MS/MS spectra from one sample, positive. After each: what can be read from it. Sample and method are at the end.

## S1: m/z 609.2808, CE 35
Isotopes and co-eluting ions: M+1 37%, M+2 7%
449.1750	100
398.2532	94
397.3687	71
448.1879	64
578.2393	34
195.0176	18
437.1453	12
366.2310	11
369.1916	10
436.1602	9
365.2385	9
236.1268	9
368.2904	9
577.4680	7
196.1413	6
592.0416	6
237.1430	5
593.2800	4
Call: [M+H]+ of C33H40N2O9; best candidate, uncertain: Reserpine, COC(=O)C1C2CC3c4[nH]c5cc(OC)ccc5c4CCN3CC2CC(OC(=O)c2cc(OC)c(OC)c(OC)c2)C1OC. This scan alone may not settle the call. Estimated probability 0.52. Retention time: 44.5 min.
Candidates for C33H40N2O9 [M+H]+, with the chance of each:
  Reserpine, COC(=O)C1C2CC3c4[nH]c5cc(OC)ccc5c4CCN3CC2CC(OC(=O)c2cc(OC)c(OC)c(OC)c2)C1OC: 52%
  Methoserpidine, COC(=O)C1C2CC3c4[nH]c5ccc(OC)cc5c4CCN3CC2CC(OC(=O)c2cc(OC)c(OC)c(OC)c2)C1OC: 9%
  not listed: 39%
Fragment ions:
  578.2393: C32H36NO9+ (loss of CH5N)
  436.1602: C21H26NO9+ (loss of C12H15N)
  369.1916: C19H29O7+
  237.1430: C9H21N2O5+
  236.1268: C13H18NO3+

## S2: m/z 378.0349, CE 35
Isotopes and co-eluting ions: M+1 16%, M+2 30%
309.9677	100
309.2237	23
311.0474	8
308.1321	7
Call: Likely inorganic or metal-containing ion. This scan alone may not settle the call. Estimated probability 0.78. Retention time: 44.5 min.

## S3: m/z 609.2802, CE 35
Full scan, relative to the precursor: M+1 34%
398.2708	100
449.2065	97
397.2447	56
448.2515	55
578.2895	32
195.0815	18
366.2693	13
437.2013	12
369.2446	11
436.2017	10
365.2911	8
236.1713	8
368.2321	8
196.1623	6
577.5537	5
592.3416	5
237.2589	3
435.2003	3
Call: [M+H]+ of C33H40N2O9; best candidate, uncertain: Reserpine, COC(=O)C1C2CC3c4[nH]c5cc(OC)ccc5c4CCN3CC2CC(OC(=O)c2cc(OC)c(OC)c(OC)c2)C1OC. This scan alone may not settle the call. Estimated probability 0.52. Retention time: 44.5 min.
Candidates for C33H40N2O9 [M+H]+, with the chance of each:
  Reserpine, COC(=O)C1C2CC3c4[nH]c5cc(OC)ccc5c4CCN3CC2CC(OC(=O)c2cc(OC)c(OC)c(OC)c2)C1OC: 52%
  Methoserpidine, COC(=O)C1C2CC3c4[nH]c5ccc(OC)cc5c4CCN3CC2CC(OC(=O)c2cc(OC)c(OC)c(OC)c2)C1OC: 6%
  not listed: 42%
Fragment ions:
  449.2065: C26H29N2O5+ (loss of C7H12O4)
  398.2708: C25H36NO3+
  369.2446: C24H33O3+
  195.0815: C14H11O+

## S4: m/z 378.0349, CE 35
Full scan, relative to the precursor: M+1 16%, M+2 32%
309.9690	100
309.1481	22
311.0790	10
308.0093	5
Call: Likely inorganic or metal-containing ion. This scan alone may not settle the call. Estimated probability 0.78. Retention time: 44.5 min.

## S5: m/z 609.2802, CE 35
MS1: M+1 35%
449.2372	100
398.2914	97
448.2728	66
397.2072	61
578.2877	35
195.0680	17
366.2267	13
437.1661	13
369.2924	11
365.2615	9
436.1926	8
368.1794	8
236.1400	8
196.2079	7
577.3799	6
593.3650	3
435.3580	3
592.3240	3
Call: [M+H]+ of C33H40N2O9; best candidate, uncertain: Reserpine, COC(=O)C1C2CC3c4[nH]c5cc(OC)ccc5c4CCN3CC2CC(OC(=O)c2cc(OC)c(OC)c(OC)c2)C1OC. This scan alone may not settle the call. Estimated probability 0.52. Retention time: 44.5 min.
Candidates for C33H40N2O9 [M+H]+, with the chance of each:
  Reserpine, COC(=O)C1C2CC3c4[nH]c5cc(OC)ccc5c4CCN3CC2CC(OC(=O)c2cc(OC)c(OC)c(OC)c2)C1OC: 52%
  Methoserpidine, COC(=O)C1C2CC3c4[nH]c5ccc(OC)cc5c4CCN3CC2CC(OC(=O)c2cc(OC)c(OC)c(OC)c2)C1OC: 14%
  not listed: 34%
Fragment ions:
  436.1926: C22H30NO8+ (loss of C11H11NO)
  366.2267: C20H32NO5+
  196.2079: C13H26N+

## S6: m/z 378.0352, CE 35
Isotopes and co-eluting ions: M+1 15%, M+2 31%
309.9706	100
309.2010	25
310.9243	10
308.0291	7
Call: Likely inorganic or metal-containing ion. Estimated probability 0.65. Retention time: 44.6 min.

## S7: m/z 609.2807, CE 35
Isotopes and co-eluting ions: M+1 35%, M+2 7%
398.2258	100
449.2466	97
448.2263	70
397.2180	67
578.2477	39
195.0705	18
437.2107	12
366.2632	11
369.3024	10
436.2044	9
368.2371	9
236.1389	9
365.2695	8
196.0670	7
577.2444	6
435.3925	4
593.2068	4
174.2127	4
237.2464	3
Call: Tentative composition C33H41N2O9+. Retention time: 44.6 min.

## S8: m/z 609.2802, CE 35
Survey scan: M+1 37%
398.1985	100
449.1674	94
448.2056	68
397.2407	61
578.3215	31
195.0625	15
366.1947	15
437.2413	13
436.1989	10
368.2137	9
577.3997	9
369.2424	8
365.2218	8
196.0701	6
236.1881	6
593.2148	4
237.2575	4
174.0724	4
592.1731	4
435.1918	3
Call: [M+H]+ of C33H40N2O9; best candidate, uncertain: Reserpine, COC(=O)C1C2CC3c4[nH]c5cc(OC)ccc5c4CCN3CC2CC(OC(=O)c2cc(OC)c(OC)c(OC)c2)C1OC. This scan alone may not settle the call. Estimated probability 0.52. Retention time: 44.6 min.
Candidates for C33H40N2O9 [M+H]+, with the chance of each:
  Reserpine, COC(=O)C1C2CC3c4[nH]c5cc(OC)ccc5c4CCN3CC2CC(OC(=O)c2cc(OC)c(OC)c(OC)c2)C1OC: 52%
  Methoserpidine, COC(=O)C1C2CC3c4[nH]c5ccc(OC)cc5c4CCN3CC2CC(OC(=O)c2cc(OC)c(OC)c(OC)c2)C1OC: 12%
  not listed: 36%
Fragment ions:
  437.2413: C26H33N2O4+ (loss of C7H8O5)
  436.1989: C22H30NO8+ (loss of C11H11NO)
  398.1985: C23H28NO5+
  369.2424: C24H33O3+
  365.2218: C23H29N2O2+
  237.2575: C17H33+
  195.0625: C5H11N2O6+

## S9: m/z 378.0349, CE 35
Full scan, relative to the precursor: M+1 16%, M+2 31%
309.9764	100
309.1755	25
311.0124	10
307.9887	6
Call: Likely inorganic or metal-containing ion. This scan alone may not settle the call. Estimated probability 0.78. Retention time: 44.6 min.

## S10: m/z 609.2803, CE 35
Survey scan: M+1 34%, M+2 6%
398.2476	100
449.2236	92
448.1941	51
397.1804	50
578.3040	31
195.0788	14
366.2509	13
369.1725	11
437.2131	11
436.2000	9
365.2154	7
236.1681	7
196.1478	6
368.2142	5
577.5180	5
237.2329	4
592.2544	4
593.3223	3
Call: [M+H]+ of C33H40N2O9; best candidate, uncertain: Reserpine, COC(=O)C1C2CC3c4[nH]c5cc(OC)ccc5c4CCN3CC2CC(OC(=O)c2cc(OC)c(OC)c(OC)c2)C1OC. This scan alone may not settle the call. Estimated probability 0.52. Retention time: 44.6 min.
Candidates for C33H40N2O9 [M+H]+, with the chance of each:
  Reserpine, COC(=O)C1C2CC3c4[nH]c5cc(OC)ccc5c4CCN3CC2CC(OC(=O)c2cc(OC)c(OC)c(OC)c2)C1OC: 52%
  Methoserpidine, COC(=O)C1C2CC3c4[nH]c5ccc(OC)cc5c4CCN3CC2CC(OC(=O)c2cc(OC)c(OC)c(OC)c2)C1OC: 12%
  not listed: 36%
Fragment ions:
  592.2544: C33H38NO9+ (loss of NH3)
  449.2236: C30H29N2O2+ (loss of C3H12O7)
  398.2476: C28H32NO+
  397.1804: C27H25O3+
  365.2154: C17H33O8+
  237.2329: C15H29N2+
  195.0788: C14H11O+

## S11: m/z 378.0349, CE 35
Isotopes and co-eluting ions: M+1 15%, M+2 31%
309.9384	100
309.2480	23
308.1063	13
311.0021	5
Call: Likely inorganic or metal-containing ion. This scan alone may not settle the call. Estimated probability 0.78. Retention time: 44.7 min.

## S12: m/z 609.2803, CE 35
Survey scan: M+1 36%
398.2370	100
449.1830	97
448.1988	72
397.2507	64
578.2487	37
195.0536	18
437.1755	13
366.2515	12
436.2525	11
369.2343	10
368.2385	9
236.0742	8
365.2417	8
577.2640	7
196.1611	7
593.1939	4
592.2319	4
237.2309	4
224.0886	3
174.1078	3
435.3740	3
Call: Tentative composition C33H41N2O9+. This scan alone may not settle the call. Estimated probability 0.88. Retention time: 44.7 min.
Fragment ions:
  449.1830: C23H29O9+ (loss of C10H12N2)
  448.1988: C23H30NO8+ (loss of C10H11NO)
  369.2343: C26H29N2+
  368.2385: C27H30N+
  365.2417: C20H33N2O4+
  236.0742: C8H14NO7+
  195.0536: C12H7N2O+

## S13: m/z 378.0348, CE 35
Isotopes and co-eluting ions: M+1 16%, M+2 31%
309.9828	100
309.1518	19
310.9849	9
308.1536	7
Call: Likely inorganic or metal-containing ion. Estimated probability 0.80. Retention time: 44.7 min.

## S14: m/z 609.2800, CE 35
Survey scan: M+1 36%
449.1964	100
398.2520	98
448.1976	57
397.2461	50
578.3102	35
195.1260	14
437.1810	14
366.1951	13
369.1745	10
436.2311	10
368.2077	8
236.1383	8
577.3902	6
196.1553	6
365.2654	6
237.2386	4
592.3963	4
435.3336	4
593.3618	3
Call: [M+H]+ of C33H40N2O9; best candidate, uncertain: Reserpine, COC(=O)C1C2CC3c4[nH]c5cc(OC)ccc5c4CCN3CC2CC(OC(=O)c2cc(OC)c(OC)c(OC)c2)C1OC. This scan alone may not settle the call. Estimated probability 0.52. Retention time: 44.7 min.
Candidates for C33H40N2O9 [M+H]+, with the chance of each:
  Reserpine, COC(=O)C1C2CC3c4[nH]c5cc(OC)ccc5c4CCN3CC2CC(OC(=O)c2cc(OC)c(OC)c(OC)c2)C1OC: 52%
  Methoserpidine, COC(=O)C1C2CC3c4[nH]c5ccc(OC)cc5c4CCN3CC2CC(OC(=O)c2cc(OC)c(OC)c(OC)c2)C1OC: 12%
  not listed: 36%
Fragment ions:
  449.1964: C27H29O6+ (loss of C6H12N2O3)
  448.1976: C23H30NO8+ (loss of C10H11NO)
  437.1810: C22H29O9+ (loss of C11H12N2)
  368.2077: C19H30NO6+

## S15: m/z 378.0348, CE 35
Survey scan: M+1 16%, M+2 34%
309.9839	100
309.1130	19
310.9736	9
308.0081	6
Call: Likely inorganic or metal-containing ion. Estimated probability 0.65. Retention time: 44.7 min.

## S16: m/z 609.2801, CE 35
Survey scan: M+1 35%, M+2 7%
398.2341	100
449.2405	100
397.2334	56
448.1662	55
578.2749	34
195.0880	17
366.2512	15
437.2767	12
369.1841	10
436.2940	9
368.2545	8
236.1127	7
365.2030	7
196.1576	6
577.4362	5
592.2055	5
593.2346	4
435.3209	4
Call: [M+H]+ of C33H40N2O9; best candidate, uncertain: Reserpine, COC(=O)C1C2CC3c4[nH]c5cc(OC)ccc5c4CCN3CC2CC(OC(=O)c2cc(OC)c(OC)c(OC)c2)C1OC. This scan alone may not settle the call. Estimated probability 0.68. Retention time: 44.7 min.
Candidates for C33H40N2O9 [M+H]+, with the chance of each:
  Reserpine, COC(=O)C1C2CC3c4[nH]c5cc(OC)ccc5c4CCN3CC2CC(OC(=O)c2cc(OC)c(OC)c(OC)c2)C1OC: 68%
  Methoserpidine, COC(=O)C1C2CC3c4[nH]c5ccc(OC)cc5c4CCN3CC2CC(OC(=O)c2cc(OC)c(OC)c(OC)c2)C1OC: 14%
  not listed: 18%
Fragment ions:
  398.2341: C24H32NO4+
  365.2030: C26H25N2+
  236.1127: C9H18NO6+
  195.0880: C7H15O6+

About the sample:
Listed for the study as a whole: Jatropha curcas, blank sample
Acquired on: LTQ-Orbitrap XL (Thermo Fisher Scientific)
This injection: tissue: fruit; isolate: KDRI2022_SE15_JC0004; organism: Jatropha curcas; dev stage: stage 4
Project: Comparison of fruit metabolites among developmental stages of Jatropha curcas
